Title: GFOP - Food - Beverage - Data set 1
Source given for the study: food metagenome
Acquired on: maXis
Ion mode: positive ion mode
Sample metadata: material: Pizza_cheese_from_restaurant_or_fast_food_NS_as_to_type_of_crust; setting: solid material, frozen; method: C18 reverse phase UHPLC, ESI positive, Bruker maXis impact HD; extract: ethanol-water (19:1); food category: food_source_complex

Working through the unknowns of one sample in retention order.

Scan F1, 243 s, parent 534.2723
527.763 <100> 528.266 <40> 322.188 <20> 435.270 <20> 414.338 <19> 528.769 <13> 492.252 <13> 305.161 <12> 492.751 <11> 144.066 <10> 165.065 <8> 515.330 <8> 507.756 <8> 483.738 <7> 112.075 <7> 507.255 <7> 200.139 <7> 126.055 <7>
Fragments with one fitting formula: 144.066 C6H10NO3+. Formula: undetermined. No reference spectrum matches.

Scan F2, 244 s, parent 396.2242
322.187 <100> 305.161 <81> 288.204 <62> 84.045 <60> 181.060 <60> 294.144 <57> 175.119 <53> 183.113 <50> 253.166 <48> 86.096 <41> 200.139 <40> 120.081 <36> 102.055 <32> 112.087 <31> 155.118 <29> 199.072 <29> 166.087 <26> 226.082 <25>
Mass differences fit C3H9NO2 to 305.161. Fragments with one fitting formula: 166.087 C9H12NO2+, 120.081 C8H10N+, 102.055 C4H8NO2+, 86.096 C5H12N+, 84.045 C4H6NO+. Often a marker: 120.081 (phenylalanine immonium), 86.096 (leucine or isoleucine immonium), 84.045 (glutamate or glutamine fragment); isomers are possible. Formula: undetermined. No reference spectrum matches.

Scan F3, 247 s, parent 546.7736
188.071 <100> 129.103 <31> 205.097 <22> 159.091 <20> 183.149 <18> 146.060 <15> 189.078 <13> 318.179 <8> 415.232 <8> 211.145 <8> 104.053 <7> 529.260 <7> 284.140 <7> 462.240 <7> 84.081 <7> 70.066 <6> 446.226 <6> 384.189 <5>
Fragments with one fitting formula: 159.091 C10H11N2+, 84.081 C5H10N+. Often a marker: 159.091 (tryptophan immonium); isomers are possible. Formula: undetermined. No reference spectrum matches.

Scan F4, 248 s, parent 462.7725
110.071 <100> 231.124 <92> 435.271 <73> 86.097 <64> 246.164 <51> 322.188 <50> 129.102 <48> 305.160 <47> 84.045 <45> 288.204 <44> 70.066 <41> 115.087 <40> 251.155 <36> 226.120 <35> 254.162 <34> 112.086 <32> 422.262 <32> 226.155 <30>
Fragments with one fitting formula: 115.087 C5H11N2O+, 110.071 C5H8N3+, 86.097 C5H12N+, 84.045 C4H6NO+, 70.066 C4H8N+. Often a marker: 110.071 (histidine immonium), 86.097 (leucine or isoleucine immonium), 84.045 (glutamate or glutamine fragment); isomers are possible. Formula: undetermined. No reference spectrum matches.

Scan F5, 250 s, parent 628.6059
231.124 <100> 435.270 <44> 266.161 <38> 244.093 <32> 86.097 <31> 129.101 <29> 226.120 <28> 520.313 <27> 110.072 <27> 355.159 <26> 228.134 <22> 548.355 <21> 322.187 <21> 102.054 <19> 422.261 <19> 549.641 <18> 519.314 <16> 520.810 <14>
Best ion formula, uncertain: C42H78NO2+. This spectrum alone may not be enough to confirm it. Much of the strong signal is not assigned to this ion.

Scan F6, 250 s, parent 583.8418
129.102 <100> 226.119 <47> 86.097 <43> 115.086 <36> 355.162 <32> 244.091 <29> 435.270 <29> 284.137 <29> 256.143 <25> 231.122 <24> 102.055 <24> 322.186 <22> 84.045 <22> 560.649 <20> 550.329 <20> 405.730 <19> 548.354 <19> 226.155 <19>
Fragments with one fitting formula: 115.086 C5H11N2O+, 102.055 C4H8NO2+, 86.097 C5H12N+, 84.045 C4H6NO+. Often a marker: 86.097 (leucine or isoleucine immonium), 84.045 (glutamate or glutamine fragment); isomers are possible. Formula: undetermined. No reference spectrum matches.

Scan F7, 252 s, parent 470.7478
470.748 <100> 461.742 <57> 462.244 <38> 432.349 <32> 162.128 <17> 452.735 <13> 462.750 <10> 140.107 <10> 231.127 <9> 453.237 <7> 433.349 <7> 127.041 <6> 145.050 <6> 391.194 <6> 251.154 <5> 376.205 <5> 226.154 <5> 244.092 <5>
Mass differences fit H2O to 452.735. Fragments with one fitting formula: 162.128 C11H16N+, 140.107 C8H14NO+. Formula: undetermined. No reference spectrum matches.

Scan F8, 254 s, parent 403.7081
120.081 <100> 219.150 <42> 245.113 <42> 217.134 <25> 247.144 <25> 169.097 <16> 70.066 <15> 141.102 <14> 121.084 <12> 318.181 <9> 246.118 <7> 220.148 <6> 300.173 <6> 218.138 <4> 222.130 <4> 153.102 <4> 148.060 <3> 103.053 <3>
Fragments with one fitting formula: 120.081 C8H10N+, 70.066 C4H8N+. Often a marker: 120.081 (phenylalanine immonium), 70.066 (proline immonium); isomers are possible. Formula: undetermined. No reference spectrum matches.

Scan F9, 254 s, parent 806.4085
245.114 <100> 489.234 <43> [C24H33N4O7+] 806.407 <17> [precursor] 217.134 <16> [C13H17N2O+] 560.272 <15> 490.238 <13> 246.117 <12> 247.144 <11> [C14H19N2O2+] 316.165 <10> [C17H22N3O3+] 392.184 <9> 562.301 <9> 219.150 <9> [C13H19N2O+] 318.181 <8> [C17H24N3O3+] 120.082 <8> [C8H10N+] 415.234 <7> 169.098 <6> [C8H13N2O2+] 534.308 <6> 561.276 <5>
Tentatively CC(NC(=O)C(NC(=O)C(N)Cc1ccccc1)C(C)C)C(=O)N1CCCC1C(=O)NC(Cc1ccccc1)C(=O)N1CCCC1C(=O)NC(CCC(=O)O)C(=O)O or a related isomer (C41H55N7O10, [M+H]+). (p = 0.60).
Candidates for C41H55N7O10 [M+H]+, with the chance of each: 0.60 CC(NC(=O)C(NC(=O)C(N)Cc1ccccc1)C(C)C)C(=O)N1CCCC1C(=O)NC(Cc1ccccc1)C(=O)N1CCCC1C(=O)NC(CCC(=O)O)C(=O)O; 0.40 something else

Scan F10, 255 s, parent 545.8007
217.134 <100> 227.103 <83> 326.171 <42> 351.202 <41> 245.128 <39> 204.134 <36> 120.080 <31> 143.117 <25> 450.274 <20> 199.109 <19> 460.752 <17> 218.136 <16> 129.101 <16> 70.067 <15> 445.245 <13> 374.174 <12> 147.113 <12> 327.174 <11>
Fragments with one fitting formula: 120.080 C8H10N+. Often a marker: 120.080 (phenylalanine immonium); isomers are possible. Formula: undetermined. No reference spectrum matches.

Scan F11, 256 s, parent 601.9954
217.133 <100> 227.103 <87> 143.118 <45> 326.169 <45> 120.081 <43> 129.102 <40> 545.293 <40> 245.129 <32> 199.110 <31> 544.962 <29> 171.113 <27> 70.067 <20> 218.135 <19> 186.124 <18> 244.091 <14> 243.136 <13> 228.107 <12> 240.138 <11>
Fragments with one fitting formula: 120.081 C8H10N+. Often a marker: 120.081 (phenylalanine immonium); isomers are possible. Formula: undetermined. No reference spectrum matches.

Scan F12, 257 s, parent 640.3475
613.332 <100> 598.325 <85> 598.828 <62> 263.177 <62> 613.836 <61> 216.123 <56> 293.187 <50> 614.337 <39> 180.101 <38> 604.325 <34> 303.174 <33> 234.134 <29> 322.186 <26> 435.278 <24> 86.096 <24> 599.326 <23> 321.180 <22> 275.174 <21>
Mass differences fit 2 H2O to 604.325. Fragments with one fitting formula: 86.096 C5H12N+. Often a marker: 86.096 (leucine or isoleucine immonium); isomers are possible. Formula: undetermined. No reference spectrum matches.

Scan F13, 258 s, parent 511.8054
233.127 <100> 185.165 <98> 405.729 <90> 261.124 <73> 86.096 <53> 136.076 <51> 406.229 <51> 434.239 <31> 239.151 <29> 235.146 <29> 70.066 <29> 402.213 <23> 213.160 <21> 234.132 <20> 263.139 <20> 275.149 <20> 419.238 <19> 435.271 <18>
Fragments with one fitting formula: 86.096 C5H12N+. Often a marker: 86.096 (leucine or isoleucine immonium); isomers are possible. Formula: undetermined. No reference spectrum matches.

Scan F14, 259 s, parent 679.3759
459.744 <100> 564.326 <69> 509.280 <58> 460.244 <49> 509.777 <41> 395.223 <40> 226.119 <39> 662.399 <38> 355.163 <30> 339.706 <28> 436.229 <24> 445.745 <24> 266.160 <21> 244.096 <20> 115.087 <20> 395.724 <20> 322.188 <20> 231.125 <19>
Fragments with one fitting formula: 115.087 C5H11N2O+. Formula: undetermined. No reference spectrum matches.

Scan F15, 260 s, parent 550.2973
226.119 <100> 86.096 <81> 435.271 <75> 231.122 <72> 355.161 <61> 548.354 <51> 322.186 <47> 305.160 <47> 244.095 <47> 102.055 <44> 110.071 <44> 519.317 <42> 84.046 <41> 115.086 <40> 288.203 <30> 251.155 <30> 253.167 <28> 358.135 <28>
Fragments with one fitting formula: 115.086 C5H11N2O+, 102.055 C4H8NO2+, 86.096 C5H12N+. Often a marker: 86.096 (leucine or isoleucine immonium); isomers are possible. Formula: undetermined. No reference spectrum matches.

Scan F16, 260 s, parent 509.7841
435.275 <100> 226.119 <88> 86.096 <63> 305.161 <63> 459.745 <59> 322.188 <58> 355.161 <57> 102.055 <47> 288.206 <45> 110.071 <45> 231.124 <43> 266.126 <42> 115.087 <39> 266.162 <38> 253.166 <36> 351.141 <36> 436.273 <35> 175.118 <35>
Fragments with one fitting formula: 115.087 C5H11N2O+, 110.071 C5H8N3+, 102.055 C4H8NO2+, 86.096 C5H12N+. Often a marker: 110.071 (histidine immonium), 86.096 (leucine or isoleucine immonium); isomers are possible. Formula: undetermined. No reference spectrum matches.

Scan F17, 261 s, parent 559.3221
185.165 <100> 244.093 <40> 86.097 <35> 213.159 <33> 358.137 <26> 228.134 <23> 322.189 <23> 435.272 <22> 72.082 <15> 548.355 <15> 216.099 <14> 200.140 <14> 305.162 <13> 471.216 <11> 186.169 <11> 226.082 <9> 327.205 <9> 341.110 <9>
Fragments with one fitting formula: 86.097 C5H12N+, 72.082 C4H10N+. Often a marker: 86.097 (leucine or isoleucine immonium); isomers are possible. Formula: undetermined. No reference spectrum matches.

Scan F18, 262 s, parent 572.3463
473.276 <100> [C25H37N4O5+ loss of C5H9NO] 376.222 <35> [C20H30N3O4+ loss of C10H16N2O2] 169.133 <31> [C9H17N2O+] 197.128 <27> [C10H17N2O2+] 474.280 <25> 217.133 <16> [C13H17N2O+] 120.082 <14> 279.169 <13> [C15H23N2O3+] 572.346 <11> [precursor] 245.128 <10> [C14H17N2O2+] 129.103 <9> [C6H13N2O+] 126.052 <8> 70.066 <7> [C4H8N+] 377.225 <7> 342.181 <7> [C19H24N3O3+] 198.129 <6> 195.113 <6> [C10H15N2O2+] 136.075 <5> [C8H10NO+]
Tentatively CC(C)CC(NC(=O)C(Cc1ccccc1)NC(=O)C1CCCN1C(=O)C1CCCN1C(=O)C(N)C(C)C)C(=O)O or a related isomer (C30H45N5O6, [M+H]+). Likely class: Polypeptides. (p = 0.58).
Candidates for C30H45N5O6 [M+H]+, with the chance of each: 0.58 CC(C)CC(NC(=O)C(Cc1ccccc1)NC(=O)C1CCCN1C(=O)C1CCCN1C(=O)C(N)C(C)C)C(=O)O; 0.42 something else

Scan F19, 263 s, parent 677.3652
360.191 <100> [C19H26N3O4+] 245.129 <93> [C14H17N2O2+] 217.133 <77> [C13H17N2O+] 247.144 <37> [C14H19N2O2+] 120.081 <36> [C8H10N+] 431.229 <34> [C22H31N4O5+] 169.097 <33> [C8H13N2O2+] 316.166 <32> [C17H22N3O3+] 263.139 <31> [C14H19N2O3+] 219.149 <25> [C13H19N2O+] 361.194 <19> 318.181 <17> [C17H24N3O3+] 246.131 <14> 415.234 <13> [C22H31N4O4+] 562.304 <13> [C31H40N5O5+ loss of C5H9NO2] 677.361 <12> [precursor] 116.071 <12> [C5H10NO2+] 218.138 <11>
[M+H]+ of C36H48N6O7; probably CC(NC(=O)C(NC(=O)C(N)Cc1ccccc1)C(C)C)C(=O)N1CCCC1C(=O)NC(Cc1ccccc1)C(=O)N1CCCC1C(=O)O or a near isomer. (p = 0.75).
Candidates for C36H48N6O7 [M+H]+, with the chance of each: 0.75 CC(NC(=O)C(NC(=O)C(N)Cc1ccccc1)C(C)C)C(=O)N1CCCC1C(=O)NC(Cc1ccccc1)C(=O)N1CCCC1C(=O)O; 0.25 something else

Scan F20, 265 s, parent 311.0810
156.077 <100> [C6H10N3O2+ loss of C6H5NO2S] 156.011 <39> [C6H6NO2S+ loss of C6H9N3O2] 108.044 <38> [C6H6NO+] 92.050 <19> [C6H6N+] 311.081 <18> [precursor] 245.103 <12> [C12H13N4O2+ loss of H2O2S] 154.061 <11> [C6H8N3O2+ loss of C6H7NO2S] 155.068 <8> 218.023 <8> [C6H8N3O4S+ loss of C6H7N] 173.058 <7> 157.079 <7> 230.079 <5> 141.053 <5> 127.050 <4> 125.058 <3> 110.060 <3> 157.015 <3> 109.048 <3>
Likely Sulfadimethoxine, COc1cc(NS(=O)(=O)c2ccc(N)cc2)nc(OC)n1 (C12H14N4O4S, [M+H]+). (p = 0.79).
Candidates for C12H14N4O4S [M+H]+, with the chance of each: 0.79 Sulfadimethoxine, COc1cc(NS(=O)(=O)c2ccc(N)cc2)nc(OC)n1; 0.09 sulphamoprine, COc1cc(OC)nc(NS(=O)(=O)c2ccc(N)cc2)n1; 0.05 Sulfadoxine, COc1ncnc(NS(=O)(=O)c2ccc(N)cc2)c1OC; 0.07 something else

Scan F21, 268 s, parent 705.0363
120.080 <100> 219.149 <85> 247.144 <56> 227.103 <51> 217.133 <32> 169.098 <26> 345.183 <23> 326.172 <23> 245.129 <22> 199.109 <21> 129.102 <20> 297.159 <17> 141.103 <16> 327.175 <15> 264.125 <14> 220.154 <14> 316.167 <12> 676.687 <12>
Fragments with one fitting formula: 141.103 C7H13N2O+, 120.080 C8H10N+. Often a marker: 120.080 (phenylalanine immonium); isomers are possible. Formula: undetermined. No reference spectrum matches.

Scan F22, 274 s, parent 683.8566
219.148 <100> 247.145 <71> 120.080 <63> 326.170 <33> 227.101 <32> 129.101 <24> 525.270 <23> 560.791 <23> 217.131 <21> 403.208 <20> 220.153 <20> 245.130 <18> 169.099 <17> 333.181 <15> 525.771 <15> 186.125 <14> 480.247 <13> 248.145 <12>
Fragments with one fitting formula: 120.080 C8H10N+. Often a marker: 120.080 (phenylalanine immonium); isomers are possible. Formula: undetermined. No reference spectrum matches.

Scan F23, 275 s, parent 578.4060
578.406 <100> [precursor] 255.211 <13> [C19H27+] 560.396 <7> [C33H54NO6+ loss of H2O] 435.275 <4> [C25H39O6+ loss of C8H17NO] 161.132 <4> [C12H17+] 561.396 <3> 273.221 <3> [C19H29O+] 256.214 <2> 114.092 <2> [C6H12NO+] 147.117 <1> [C11H15+] 436.277 <1> 404.727 <1> 159.118 <1> 390.732 <1> 126.127 <1> [C8H16N+] 274.225 <1> 405.227 <1> [C23H33O6+ loss of C10H23NO] 70.066 <1> [C4H8N+]
[M+H]+ of C33H55NO7; probably CC1CCC2(NC1)OC1CC3C4CCC5CC(OC6OC(CO)C(O)C(O)C6O)CCC5(C)C4CCC3(C)C1C2C or a near isomer. Likely class: Steroids and steroid derivatives. (p = 0.71).
Candidates for C33H55NO7 [M+H]+, with the chance of each: 0.71 CC1CCC2(NC1)OC1CC3C4CCC5CC(OC6OC(CO)C(O)C(O)C6O)CCC5(C)C4CCC3(C)C1C2C; 0.29 something else

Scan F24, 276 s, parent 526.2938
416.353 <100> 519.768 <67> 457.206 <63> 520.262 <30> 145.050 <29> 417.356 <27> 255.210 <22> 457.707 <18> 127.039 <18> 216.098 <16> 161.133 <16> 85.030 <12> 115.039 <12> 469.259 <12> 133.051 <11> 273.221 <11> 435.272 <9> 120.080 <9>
Fragments with one fitting formula: 161.133 C12H17+, 115.039 C5H7O3+, 85.030 C4H5O2+. Formula: undetermined. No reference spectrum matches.

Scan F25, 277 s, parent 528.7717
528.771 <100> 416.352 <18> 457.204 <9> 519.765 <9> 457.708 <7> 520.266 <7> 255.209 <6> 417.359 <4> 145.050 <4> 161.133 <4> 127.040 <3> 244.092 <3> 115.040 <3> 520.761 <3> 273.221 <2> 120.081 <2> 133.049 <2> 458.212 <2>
Fragments with one fitting formula: 161.133 C12H17+, 127.040 C6H7O3+, 120.081 C8H10N+, 115.040 C5H7O3+. Formula: undetermined. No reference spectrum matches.
